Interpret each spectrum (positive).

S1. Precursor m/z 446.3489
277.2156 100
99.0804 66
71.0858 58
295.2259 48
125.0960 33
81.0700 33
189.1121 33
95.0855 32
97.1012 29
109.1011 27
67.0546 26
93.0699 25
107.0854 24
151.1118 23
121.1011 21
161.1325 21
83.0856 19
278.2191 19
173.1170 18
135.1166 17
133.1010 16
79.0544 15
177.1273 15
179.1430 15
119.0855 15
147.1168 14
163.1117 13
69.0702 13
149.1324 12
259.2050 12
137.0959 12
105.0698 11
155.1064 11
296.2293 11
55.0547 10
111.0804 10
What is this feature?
Candidate ion formulas, none certain: C24H48NO6+ (81% of fragment height). Fragments with one fitting formula: 161.1325 C12H17+, 149.1324 C11H17+, 147.1168 C11H15+, 135.1166 C10H15+, 133.1010 C10H13+, 121.1011 C9H13+, 119.0855 C9H11+, 109.1011 C8H13+, 107.0854 C8H11+, 105.0698 C8H9+, 97.1012 C7H13+, 95.0855 C7H11+, 93.0699 C7H9+, 83.0856 C6H11+, 81.0700 C6H9+, 79.0544 C6H7+, 71.0858 C5H11+, 69.0702 C5H9+, 67.0546 C5H7+, 55.0547 C4H7+. RT 5.1 min.

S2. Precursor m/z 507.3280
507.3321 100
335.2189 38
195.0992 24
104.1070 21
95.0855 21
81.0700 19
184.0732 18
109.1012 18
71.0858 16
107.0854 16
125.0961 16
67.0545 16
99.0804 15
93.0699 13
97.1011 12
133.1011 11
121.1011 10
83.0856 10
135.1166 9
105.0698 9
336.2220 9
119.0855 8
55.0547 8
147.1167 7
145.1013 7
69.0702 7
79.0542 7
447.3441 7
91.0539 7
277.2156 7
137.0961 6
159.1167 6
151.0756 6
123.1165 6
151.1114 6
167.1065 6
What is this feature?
Candidate ion formulas, none certain: C25H51N2O4S2+ (100% of fragment height). Fragments with one fitting formula: 159.1167 C12H15+, 147.1167 C11H15+, 145.1013 C11H13+, 135.1166 C10H15+, 133.1011 C10H13+, 123.1165 C9H15+, 121.1011 C9H13+, 119.0855 C9H11+, 109.1012 C8H13+, 107.0854 C8H11+, 105.0698 C8H9+, 104.1070 C5H14NO+, 97.1011 C7H13+, 95.0855 C7H11+, 93.0699 C7H9+, 91.0539 C7H7+, 83.0856 C6H11+, 81.0700 C6H9+, 79.0542 C6H7+, 71.0858 C5H11+, 69.0702 C5H9+, 67.0545 C5H7+, 55.0547 C4H7+. RT 5.1 min.

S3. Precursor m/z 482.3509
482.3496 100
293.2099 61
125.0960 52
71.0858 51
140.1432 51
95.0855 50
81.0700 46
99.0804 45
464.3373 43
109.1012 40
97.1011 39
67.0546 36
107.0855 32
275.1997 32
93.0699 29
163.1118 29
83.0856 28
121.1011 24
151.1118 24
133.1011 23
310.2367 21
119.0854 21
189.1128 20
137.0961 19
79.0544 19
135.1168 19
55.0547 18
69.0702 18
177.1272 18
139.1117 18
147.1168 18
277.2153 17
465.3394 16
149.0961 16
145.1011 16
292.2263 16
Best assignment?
Fragments with one fitting formula: 147.1168 C11H15+, 145.1011 C11H13+, 140.1432 C9H18N+, 135.1168 C10H15+, 133.1011 C10H13+, 121.1011 C9H13+, 119.0854 C9H11+, 109.1012 C8H13+, 107.0855 C8H11+, 97.1011 C7H13+, 95.0855 C7H11+, 93.0699 C7H9+, 83.0856 C6H11+, 81.0700 C6H9+, 79.0544 C6H7+, 71.0858 C5H11+, 69.0702 C5H9+, 67.0546 C5H7+, 55.0547 C4H7+. RT 5.2 min.

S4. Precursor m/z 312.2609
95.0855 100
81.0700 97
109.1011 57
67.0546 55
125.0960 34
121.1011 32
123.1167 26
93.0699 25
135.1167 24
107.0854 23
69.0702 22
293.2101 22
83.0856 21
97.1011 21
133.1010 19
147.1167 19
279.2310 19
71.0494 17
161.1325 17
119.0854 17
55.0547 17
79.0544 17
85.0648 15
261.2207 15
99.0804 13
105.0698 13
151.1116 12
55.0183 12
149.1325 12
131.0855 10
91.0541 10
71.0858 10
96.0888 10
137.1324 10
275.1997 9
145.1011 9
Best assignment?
Best ion formula, uncertain: C19H35O3+. The selected precursor is its M+1 isotope peak. Confidence 0.89. RT 5.2 min.

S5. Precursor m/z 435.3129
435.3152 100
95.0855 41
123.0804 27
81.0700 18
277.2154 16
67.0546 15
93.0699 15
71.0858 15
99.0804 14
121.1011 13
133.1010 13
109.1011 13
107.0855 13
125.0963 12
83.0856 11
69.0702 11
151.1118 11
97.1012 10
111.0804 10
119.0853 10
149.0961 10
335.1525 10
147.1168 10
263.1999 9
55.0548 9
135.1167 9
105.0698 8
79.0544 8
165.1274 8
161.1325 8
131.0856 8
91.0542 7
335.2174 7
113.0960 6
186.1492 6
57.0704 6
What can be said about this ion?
Candidate ion formulas, none certain: C26H43O5+ (100% of fragment height); C23H47O5S+ (95% of fragment height). Top candidate: [M+H]+ of C26H42O5. Assuming C26H43O5+: peaks explained: 277.2154 C18H29O2+, 263.1999 C17H27O2+, 165.1274 C11H17O+, 161.1325 C12H17+, 151.1118 C10H15O+, 149.0961 C10H13O+, 147.1168 C11H15+, 135.1167 C10H15+, 133.1010 C10H13+, 131.0856 C10H11+, 125.0963 C8H13O+, 123.0804 C8H11O+, 121.1011 C9H13+, 119.0853 C9H11+, 113.0960 C7H13O+, 111.0804 C7H11O+, 109.1011 C8H13+, 107.0855 C8H11+, 105.0698 C8H9+, 99.0804 C6H11O+, 97.1012 C7H13+, 95.0855 C7H11+, 93.0699 C7H9+, 91.0542 C7H7+, 83.0856 C6H11+, 81.0700 C6H9+, 79.0544 C6H7+, 71.0858 C5H11+, 69.0702 C5H9+, 67.0546 C5H7+, 57.0704 C4H9+, 55.0548 C4H7+. RT 5.2 min.

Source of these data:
Sample origin: Mus musculus
MS platform: Q Exactive
Preparation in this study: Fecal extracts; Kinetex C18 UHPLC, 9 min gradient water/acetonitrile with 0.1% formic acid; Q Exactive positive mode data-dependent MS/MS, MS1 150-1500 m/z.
Material: feces
Method: C18 UHPLC, Q Exactive, positive mode
Strain: C57BL/6N
Title: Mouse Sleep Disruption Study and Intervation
